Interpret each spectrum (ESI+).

{"id": 1, "pepmass": 446.2432, "mz_array": [84.0797, 86.0954, 99.0562, 104.0526, 127.0864, 129.1020, 130.0681, 130.0849, 133.9053, 146.0623, 147.1119, 148.1126, 149.0226, 159.0732, 172.1093, 175.0877, 176.0909, 183.1482, 187.1109, 190.0974, 199.1417, 226.1526, 235.1215, 236.1182, 240.0507, 244.1648, 335.1264, 446.2413], "intensity_array": [20, 12, 7, 28, 7, 27, 13, 16, 7, 7, 28, 7, 7, 7, 7, 25, 8, 7, 7, 7, 11, 9, 16, 7, 7, 100, 7, 17], "assignment": ["C5H10N+", "C5H12N+", "C4H7N2O+", "C4H10NS+", "C6H11N2O+", "C6H13N2O+", "C6H12NS+", "C6H12NO2+", "", "C6H12NOS+", "C6H15N2O2+", "", "C8H5O3+", "", "", "", "", "C10H19N2O+", "C13H15O+", "C10H12N3O+", "", "C11H20N3O2+", "", "", "", "C11H22N3O3+", "", "C19H36N5O5S+ (precursor)"]}
Call: Ion formula probably C19H36N5O5S+. (p = 0.58). Observed at 30 s.
Ranked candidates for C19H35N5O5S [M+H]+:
- CSCCC(NC(=O)C(C)N)C(=O)N1CCCC1C(=O)NC(CCCCN)C(=O)O (in silico), p=11%
- other, p=89%

{"id": 2, "pepmass": 428.2498, "mz_array": [84.0421, 86.0594, 100.0758, 101.0226, 110.0683, 121.0859, 127.0879, 129.1050, 130.0509, 130.9999, 146.0575, 147.0756, 148.0761, 168.1037, 183.1462, 187.1091, 188.0692, 198.1254, 213.0843, 226.1189, 227.1030, 229.1495, 240.0985, 244.1272, 245.1320, 255.1395, 265.0949, 362.6838], "intensity_array": [15, 11, 13, 11, 17, 11, 18, 16, 29, 11, 14, 57, 12, 12, 30, 15, 22, 11, 12, 14, 14, 11, 22, 100, 20, 11, 11, 17], "assignment": ["", "C4H8NO+", "C5H10NO+", "C4H5O3+", "", "C5H13O3+", "", "", "", "", "", "C5H11N2O3+", "", "", "", "", "C11H10NO2+", "C14H16N+", "", "C10H16N3O3+", "C10H15N2O4+", "", "", "C10H18N3O4+", "", "", "", ""]}
Call: Ion formula probably C19H34N5O6+. The call may need more than this one scan. (p = 0.59). Observed at 158 s.

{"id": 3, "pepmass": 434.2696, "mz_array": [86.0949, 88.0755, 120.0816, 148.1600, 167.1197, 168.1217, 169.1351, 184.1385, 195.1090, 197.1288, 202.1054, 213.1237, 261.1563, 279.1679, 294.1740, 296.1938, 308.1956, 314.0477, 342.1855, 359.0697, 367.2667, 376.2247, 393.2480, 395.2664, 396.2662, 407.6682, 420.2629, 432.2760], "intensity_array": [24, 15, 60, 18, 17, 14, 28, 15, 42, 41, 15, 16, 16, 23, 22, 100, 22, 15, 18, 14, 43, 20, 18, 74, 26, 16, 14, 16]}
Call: By mass alone: 120.0816 C8H10N+, 88.0755 C4H10NO+, 86.0949 C5H12N+. Often a marker: 120.0816 (phenylalanine immonium), 86.0949 (leucine or isoleucine immonium); isomers are possible. Observed at 278 s.

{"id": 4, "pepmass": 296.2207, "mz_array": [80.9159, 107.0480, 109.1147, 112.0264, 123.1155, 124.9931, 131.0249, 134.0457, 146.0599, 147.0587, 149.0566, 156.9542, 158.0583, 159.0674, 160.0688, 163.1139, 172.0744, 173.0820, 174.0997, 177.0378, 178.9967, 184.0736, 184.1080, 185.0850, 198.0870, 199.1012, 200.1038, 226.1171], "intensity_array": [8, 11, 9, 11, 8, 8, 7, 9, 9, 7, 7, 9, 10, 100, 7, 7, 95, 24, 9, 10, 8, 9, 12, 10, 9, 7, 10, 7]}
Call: Ion formula probably C17H30NO3+. This scan alone may not settle the call. Much of the strong signal is not assigned to this ion. Observed at 394 s.

{"id": 5, "pepmass": 399.3579, "mz_array": [91.0574, 112.0749, 131.0022, 133.9721, 136.9312, 137.1290, 154.9434, 169.0561, 176.9388, 178.9356, 197.0812, 205.1265, 210.9671, 214.9881, 221.2295, 228.9780, 240.0462, 283.0284, 296.2922, 296.3385, 297.2966, 298.3030, 311.2919, 327.2285, 333.2106, 379.3137, 380.3195, 397.3349], "intensity_array": [11, 8, 12, 7, 7, 8, 11, 9, 9, 9, 8, 10, 10, 8, 10, 7, 7, 8, 100, 10, 20, 8, 11, 9, 8, 9, 14, 9], "assignment": ["", "C6H10NO+", "", "", "", "", "", "", "", "", "", "", "", "", "", "", "", "", "C19H38NO+", "", "", "", "C20H39O2+", "", "", "", "", ""]}
Call: Ion C23H47N2O3+, likely [M+H]+ of C23H46N2O3; structure open. Class: Carboxylic acids and derivatives. (p = 0.78). Observed at 404 s.
Ranked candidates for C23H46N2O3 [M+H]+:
- pendecamaine, CCCCCCCCCCCCCCCC(=O)NCCC[N+](C)(C)CC(=O)[O-], p=47%
- other, p=53%

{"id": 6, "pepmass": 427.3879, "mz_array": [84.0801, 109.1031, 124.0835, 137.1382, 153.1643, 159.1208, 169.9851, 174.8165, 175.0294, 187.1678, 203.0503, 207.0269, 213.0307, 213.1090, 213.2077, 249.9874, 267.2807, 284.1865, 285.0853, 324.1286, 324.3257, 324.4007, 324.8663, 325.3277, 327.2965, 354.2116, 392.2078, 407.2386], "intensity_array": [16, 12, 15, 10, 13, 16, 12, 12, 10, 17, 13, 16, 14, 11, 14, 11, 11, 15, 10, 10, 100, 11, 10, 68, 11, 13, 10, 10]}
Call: Ion formula probably C25H51N2O3+. Much of the strong signal is not assigned to this ion. Observed at 448 s.

{"id": 7, "pepmass": 385.3770, "mz_array": [84.0427, 94.9003, 95.0844, 97.0973, 155.1785, 169.0999, 176.0698, 210.9150, 213.0829, 219.1144, 221.0963, 295.1823, 299.8799, 324.3246, 324.4007, 325.3291, 326.3382, 342.1896, 349.2977, 368.3540, 383.2713], "intensity_array": [10, 6, 6, 7, 8, 5, 9, 7, 6, 4, 5, 6, 8, 100, 13, 15, 7, 8, 8, 5, 8], "assignment": ["", "", "C7H11+", "", "C11H23+", "", "", "", "", "", "", "", "", "C21H42NO+", "", "", "C21H44NO+", "", "", "C23H46NO2+", ""]}
Call: [M+H]+ of C23H48N2O2; a weak lead is N,N-dimethyl-3-(octadecanoylamino)propan-1-amine oxide, CCCCCCCCCCCCCCCCCC(=O)NCCC[N+](C)(C)[O-] or something close to it. This scan alone may not settle the call. (p = 0.51). Observed at 462 s.
Ranked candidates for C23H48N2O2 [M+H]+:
- N,N-dimethyl-3-(octadecanoylamino)propan-1-amine oxide, CCCCCCCCCCCCCCCCCC(=O)NCCC[N+](C)(C)[O-], p=51%
- CC(C)CCCCCCCCCCCCCCC(=O)NCCC[N+](C)(C)[O-], p=4%
- other, p=45%

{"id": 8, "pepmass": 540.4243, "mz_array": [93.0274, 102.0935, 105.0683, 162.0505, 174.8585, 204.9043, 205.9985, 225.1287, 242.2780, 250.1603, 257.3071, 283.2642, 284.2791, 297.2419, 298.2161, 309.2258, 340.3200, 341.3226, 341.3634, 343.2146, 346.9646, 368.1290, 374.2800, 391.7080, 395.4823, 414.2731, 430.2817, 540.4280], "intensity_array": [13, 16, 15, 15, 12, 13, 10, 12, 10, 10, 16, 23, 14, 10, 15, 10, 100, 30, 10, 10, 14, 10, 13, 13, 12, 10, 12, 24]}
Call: Ion formula probably C31H58NO6+. Observed at 470 s.

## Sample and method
Source: Pseudomonas aeruginosa
Acquired on: maXis
Preparation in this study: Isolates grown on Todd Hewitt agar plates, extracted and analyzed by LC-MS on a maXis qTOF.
Medium: Todd Hewitt agar
Material: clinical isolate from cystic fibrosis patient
Data set: CF Strains Todd Hewitt Agar
